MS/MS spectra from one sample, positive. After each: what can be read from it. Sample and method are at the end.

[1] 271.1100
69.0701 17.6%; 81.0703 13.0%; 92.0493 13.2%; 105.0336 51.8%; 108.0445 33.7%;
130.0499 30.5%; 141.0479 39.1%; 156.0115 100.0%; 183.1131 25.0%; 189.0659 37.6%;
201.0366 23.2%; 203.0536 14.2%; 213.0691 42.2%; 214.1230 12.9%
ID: Fragments with one fitting formula: 130.0499 C5H8NO3+, 92.0493 C6H6N+, 81.0703 C6H9+, 69.0701 C5H9+. Candidate ion formulas, none certain: C12H19N2O3S+ 0.13. Elutes at 1.1 min.

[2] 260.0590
76.0760 9.0% (C3H10NO+); 84.0446 5.0% (C4H6NO+); 86.0966 14.8%; 98.0601 5.6% (C5H8NO+); 121.0648 100.0% (C8H9O+);
130.0500 4.1% (C5H8NO3+); 132.1019 8.3%; 138.0914 23.6% (C8H12NO+); 180.1020 40.6% (C10H14NO2+ from *Oc1ccc(CCNC(C)=O)cc1); 201.0216 17.6% (C8H9O4S+ from *CCc1ccc(OS(=O)(=O)O)cc1);
203.0227 5.8%; 218.0484 16.1% (C8H12NO4S+); 260.0586 31.2% (C10H14NO5S+ (precursor))
ID: [M+H]+ of C10H13NO5S, probably [4-(2-acetamidoethyl)phenyl] hydrogen sulfate, CC(=O)NCCc1ccc(OS(=O)(=O)O)cc1. Elutes at 1.0 min.
Candidates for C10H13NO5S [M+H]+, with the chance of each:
[4-(2-acetamidoethyl)phenyl] hydrogen sulfate, CC(=O)NCCc1ccc(OS(=O)(=O)O)cc1: 73%
other: 27%

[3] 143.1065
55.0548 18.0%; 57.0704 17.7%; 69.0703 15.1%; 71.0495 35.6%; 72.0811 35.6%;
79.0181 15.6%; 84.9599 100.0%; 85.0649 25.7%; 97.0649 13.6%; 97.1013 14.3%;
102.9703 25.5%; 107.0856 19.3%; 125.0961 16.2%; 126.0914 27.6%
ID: Ion formula C8H15O2+; adduct and structure open. Elutes at 0.9 min.

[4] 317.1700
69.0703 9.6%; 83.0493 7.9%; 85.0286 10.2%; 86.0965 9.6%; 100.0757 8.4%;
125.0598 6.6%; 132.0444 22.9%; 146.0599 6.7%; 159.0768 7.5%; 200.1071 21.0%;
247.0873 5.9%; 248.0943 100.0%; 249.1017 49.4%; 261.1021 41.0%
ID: Best ion formula, uncertain: C14H25N2O6+. A better scan would help confirm this. Elutes at 1.1 min.

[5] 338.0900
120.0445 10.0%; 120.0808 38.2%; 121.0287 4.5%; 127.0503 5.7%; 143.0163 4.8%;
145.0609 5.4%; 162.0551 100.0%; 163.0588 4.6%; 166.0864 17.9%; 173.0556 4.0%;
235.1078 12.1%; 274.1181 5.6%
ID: Fragments with one fitting formula: 145.0609 C5H9N2O3+, 127.0503 C5H7N2O2+, 120.0808 C8H10N+. Candidate ion formulas, none certain: C15H17ClN3O4+ 0.28. Elutes at 0.9 min.

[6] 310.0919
76.0759 10.9% (C3H10NO+); 134.0600 100.0% (C8H8NO+); 141.0182 5.9% (C6H5O4+); 146.0601 8.8% (C9H8NO+); 158.0601 10.3% (C10H8NO+);
176.0705 5.1% (C10H10NO2+); 199.0627 5.3%; 208.0056 13.5%
ID: Tentatively Indoxyl-beta-glucuronide, O=C(O)C1OC(Oc2c[nH]c3ccccc23)C(O)C(O)C1O or a related isomer (C14H15NO7, [M+H]+). Class: Organooxygen compounds. Elutes at 0.9 min.
Candidates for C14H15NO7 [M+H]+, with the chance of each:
Indoxyl-beta-glucuronide, O=C(O)C1OC(Oc2c[nH]c3ccccc23)C(O)C(O)C1O: 24%
O=C(Oc1c[nH]c2ccccc12)C1OC(O)(CO)C(O)C1O: 5%
other: 71%

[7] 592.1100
105.0336 12.2% (C7H5O+); 118.0651 44.9% (C8H8N+); 188.0697 4.6%; 208.0056 22.9%; 268.0418 7.7%;
310.0398 6.4%; 325.0632 100.0%; 326.0671 7.4%; 327.0435 4.6%; 328.0499 14.0%;
340.0509 6.8%; 341.0567 7.5%; 343.0742 17.5%; 413.0424 9.9%
ID: Best ion formula, uncertain: C23H26N7O6S3+. Elutes at 1.3 min.

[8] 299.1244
79.0545 26.6% (C6H7+); 83.0605 19.1% (C4H7N2+); 84.0446 55.5% (C4H6NO+); 101.0711 22.5% (C4H9N2O+); 107.0492 54.2% (C7H7O+);
109.0649 20.1% (C7H9O+); 125.0598 54.4% (C7H9O2+); 129.0659 88.7% (C5H9N2O2+); 130.0500 91.4% (C5H8NO3+); 135.0441 52.3% (C8H7O2+);
136.0619 100.0%; 147.0765 41.7% (C5H11N2O3+); 153.0547 33.8% (C8H9O3+); 170.0813 29.8% (C8H12NO3+)
ID: C13H19N2O6+; most likely C13H18N2O6 as [M+H]+. No structure assigned. Class: Carboxylic acids and derivatives. Elutes at 1.0 min.

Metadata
Species: Homo sapiens
Mass spectrometer: Q Exactive
Sample metadata: material: urine; clinical group: healthy; method: C18 positive ESI, Q Exactive; extract: methanol
Title: Amerindians UrbanizationGradient
